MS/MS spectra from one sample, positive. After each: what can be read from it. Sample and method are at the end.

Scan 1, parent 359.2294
183.1157 (999) [C9H15N2O2+ (C7H16N2O3 lost)]
182.1319 (859)
86.1009 (631)
200.1423 (445) [C9H18N3O2+ (C7H13NO3 lost)]
138.0943 (410)
110.0752 (340)
155.1212 (320)
129.0679 (268) [C5H9N2O2+]
136.0794 (253)
147.1165 (251)
196.1482 (251)
197.1296 (231) [C10H17N2O2+ (C6H14N2O3 lost)]
83.0646 (230)
84.0857 (225)
201.1244 (221) [C9H17N2O3+ (C7H14N2O2 lost)]
129.1062 (200)
162.0585 (200)
120.0830 (196) [C8H10N+]
195.1513 (190) [C11H19N2O+ (C5H12N2O4 lost)]
84.0481 (188)
297.1253 (171)
130.0901 (163)
175.1199 (163) [C6H15N4O2+ (C10H16O3 lost)]
130.0696 (149)
159.0942 (148) [C10H11N2+]
116.0739 (143)
72.0861 (135)
215.1434 (123)
Tentatively Gln-Val-Leu, CC(C)CC(NC(=O)C(NC(=O)C(N)CCC(N)=O)C(C)C)C(=O)O or a related isomer (C16H30N4O5, [M+H]+). Confidence 0.51. RT 2.9 min.
Candidates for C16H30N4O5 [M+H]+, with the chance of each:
  Gln-Val-Leu, CC(C)CC(NC(=O)C(NC(=O)C(N)CCC(N)=O)C(C)C)C(=O)O (0.28)
  Gln-Val-Ile, CCC(C)C(NC(=O)C(NC(=O)C(N)CCC(N)=O)C(C)C)C(=O)O (0.08)
  not listed (0.64)

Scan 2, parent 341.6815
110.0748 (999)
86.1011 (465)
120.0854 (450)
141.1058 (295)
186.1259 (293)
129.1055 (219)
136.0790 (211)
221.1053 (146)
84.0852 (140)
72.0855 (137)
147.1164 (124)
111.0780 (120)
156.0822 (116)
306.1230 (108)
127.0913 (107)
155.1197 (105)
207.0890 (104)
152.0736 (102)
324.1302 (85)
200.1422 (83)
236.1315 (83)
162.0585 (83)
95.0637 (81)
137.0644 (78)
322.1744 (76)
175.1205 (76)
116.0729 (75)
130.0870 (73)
No confident formula. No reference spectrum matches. RT 2.9 min.

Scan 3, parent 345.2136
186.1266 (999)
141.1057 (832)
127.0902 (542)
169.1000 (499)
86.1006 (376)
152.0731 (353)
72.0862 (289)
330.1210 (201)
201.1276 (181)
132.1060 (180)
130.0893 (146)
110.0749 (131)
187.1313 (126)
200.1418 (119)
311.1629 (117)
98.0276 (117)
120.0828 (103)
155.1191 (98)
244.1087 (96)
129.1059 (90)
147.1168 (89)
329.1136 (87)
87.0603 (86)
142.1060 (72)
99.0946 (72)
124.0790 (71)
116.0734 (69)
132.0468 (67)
Ion formula C15H29N4O5+; adduct and structure open. A better scan would help confirm this. Much of the strong signal is not assigned to this ion. RT 2.9 min.

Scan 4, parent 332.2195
173.1316 (999) [C8H17N2O2+ (C7H13NO3 lost)]
132.0479 (247)
128.1106 (177)
120.0849 (149)
330.1205 (129)
101.0749 (102)
72.0856 (97)
129.1068 (92)
121.0878 (86) [C5H13O3+]
187.1463 (86) [C9H19N2O2+ (C6H11NO3 lost)]
86.1010 (85)
174.1354 (84)
105.0613 (78)
244.1091 (63)
74.0652 (62)
201.1257 (61) [C9H17N2O3+ (C6H13NO2 lost)]
110.1001 (51)
136.0797 (47)
155.1223 (46)
110.0746 (41)
147.0470 (37)
112.1157 (34)
231.1715 (33)
84.0853 (31)
70.0709 (30)
Ion formula probably C15H30N3O5+. A better scan would help confirm this. Confidence 0.76. RT 2.9 min.
Candidates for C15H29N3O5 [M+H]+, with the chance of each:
  Ser-Ile-Ile, CCC(C)C(NC(=O)C(NC(=O)C(N)CO)C(C)CC)C(=O)O (0.15)
  Ser-Ile-Leu, CCC(C)C(NC(=O)C(N)CO)C(=O)NC(CC(C)C)C(=O)O (0.07)
  Thr-Val-Leu, CC(C)CC(NC(=O)C(NC(=O)C(N)C(C)O)C(C)C)C(=O)O (0.05)
  Ser-Leu-Ile, CCC(C)C(NC(=O)C(CC(C)C)NC(=O)C(N)CO)C(=O)O (0.04)
  Ser-Leu-Leu, CC(C)CC(NC(=O)C(CC(C)C)NC(=O)C(N)CO)C(=O)O (0.03)
  not listed (0.66)

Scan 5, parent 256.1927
256.1928 (999) [precursor]
238.1823 (738) [C14H24NO2+ (H2O lost)]
220.1714 (410) [C14H22NO+ (2 H2O lost)]
225.0564 (84)
239.1852 (72)
108.0849 (50)
132.0467 (49)
120.0853 (45)
221.1763 (42)
122.1001 (42)
112.1155 (41)
96.0855 (38)
84.0853 (35)
110.0985 (35) [C7H12N+ (C7H14O3 lost)]
234.9525 (33)
124.1144 (33) [C8H14N+ (C6H12O3 lost)]
130.0891 (25)
110.0749 (24)
198.1491 (23)
192.1767 (22)
105.0608 (22)
Likely formula C14H25NO3 ([M+H]+, ion C14H26NO3+). A better scan would help confirm this. Confidence 0.87. RT 3.0 min.

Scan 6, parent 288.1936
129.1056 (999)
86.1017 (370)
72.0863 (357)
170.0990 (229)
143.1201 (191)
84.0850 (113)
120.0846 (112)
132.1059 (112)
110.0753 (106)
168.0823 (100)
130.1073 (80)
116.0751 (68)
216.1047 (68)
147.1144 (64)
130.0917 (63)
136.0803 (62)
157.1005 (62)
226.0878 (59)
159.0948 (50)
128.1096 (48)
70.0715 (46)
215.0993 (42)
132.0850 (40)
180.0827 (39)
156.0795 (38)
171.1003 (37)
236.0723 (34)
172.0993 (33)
Likely formula C13H25N3O4 ([M+H]+, ion C13H26N3O4+). Much of the strong signal is not assigned to this ion. RT 3.0 min.

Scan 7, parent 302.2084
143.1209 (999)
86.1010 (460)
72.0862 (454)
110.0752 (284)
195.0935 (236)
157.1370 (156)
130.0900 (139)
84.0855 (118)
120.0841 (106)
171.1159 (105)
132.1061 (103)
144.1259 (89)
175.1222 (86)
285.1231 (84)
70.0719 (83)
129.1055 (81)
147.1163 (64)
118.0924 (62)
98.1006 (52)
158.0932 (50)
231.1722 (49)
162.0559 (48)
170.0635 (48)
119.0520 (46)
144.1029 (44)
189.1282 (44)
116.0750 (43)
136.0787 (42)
Ion formula probably C14H28N3O4+. Much of the strong signal is not assigned to this ion. RT 3.0 min.

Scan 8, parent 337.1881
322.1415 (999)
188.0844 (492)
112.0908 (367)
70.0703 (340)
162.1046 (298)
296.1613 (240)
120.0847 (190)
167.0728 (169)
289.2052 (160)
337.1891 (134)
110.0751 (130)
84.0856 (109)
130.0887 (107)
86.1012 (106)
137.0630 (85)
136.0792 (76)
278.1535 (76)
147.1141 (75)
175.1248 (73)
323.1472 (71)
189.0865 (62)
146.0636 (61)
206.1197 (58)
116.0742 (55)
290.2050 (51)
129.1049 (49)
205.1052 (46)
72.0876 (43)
Ion formula C16H25N4O4+; adduct and structure open. A better scan would help confirm this. RT 3.0 min.

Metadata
Sample origin: Mus musculus
Acquired on: impact
Health: healthy
Latitude and longitude as deposited: 32.84 N, 117.26 W
Treatment: uninfected control
Extract: 50% methanol
Time: day 49 post-infection
Infection phase: post
Method: LC-MS C18 positive ESI, maXis Impact
Material: feces
